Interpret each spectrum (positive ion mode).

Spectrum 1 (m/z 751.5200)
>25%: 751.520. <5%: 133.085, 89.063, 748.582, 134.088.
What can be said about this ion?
Best ion formula, uncertain: C37H76NaO13+. This ion alone may not settle the call. tR 484 s.

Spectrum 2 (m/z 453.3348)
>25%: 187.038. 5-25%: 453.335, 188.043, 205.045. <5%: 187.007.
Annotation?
Best ion formula, uncertain: C28H46NaO3+. tR 634 s.
Peak formulas, by exact mass: 187.038 C9H8NaO3+; 453.335 precursor
Structure candidates for C28H46O3 [M+Na]+, most likely first: Cc1c(O)cc2c(c1C=O)OC(C)(CCCC(C)CCCC(C)CCCC(C)C)CC2, p=0.11; Cc1cc(O)c(C=O)c2c1OC(C)(CCCC(C)CCCC(C)CCCC(C)C)CC2, p=0.10; CC(=O)c1c(O)ccc2c1OC(C)(CCCC(C)CCCC(C)CCCC(C)C)CC2, p=0.06; CC(=O)c1cc2c(cc1O)OC(C)(CCCC(C)CCCC(C)CCCC(C)C)CC2, p=0.04; not listed, p=0.69

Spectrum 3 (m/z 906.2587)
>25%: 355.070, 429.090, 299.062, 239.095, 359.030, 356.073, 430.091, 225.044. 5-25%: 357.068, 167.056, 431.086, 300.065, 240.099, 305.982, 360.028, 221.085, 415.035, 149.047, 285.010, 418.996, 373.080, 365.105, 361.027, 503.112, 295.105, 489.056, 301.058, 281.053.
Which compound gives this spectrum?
Likely siloxane background ion. tR 626 s.

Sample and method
Source given for the study: food metagenome
Instrument: maXis
Preparation in this study: Standard global foodomics ethanol extraction; C18 reversed-phase UHPLC; Bruker maXis Impact QTOF, positive polarity LC-MS/MS.
Extract: ethanol extraction
Method: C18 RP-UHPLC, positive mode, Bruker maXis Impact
Material: alpirsbacher beer (5.2% alc/vol)
Beverage category: beer
Title: GFOP beverage
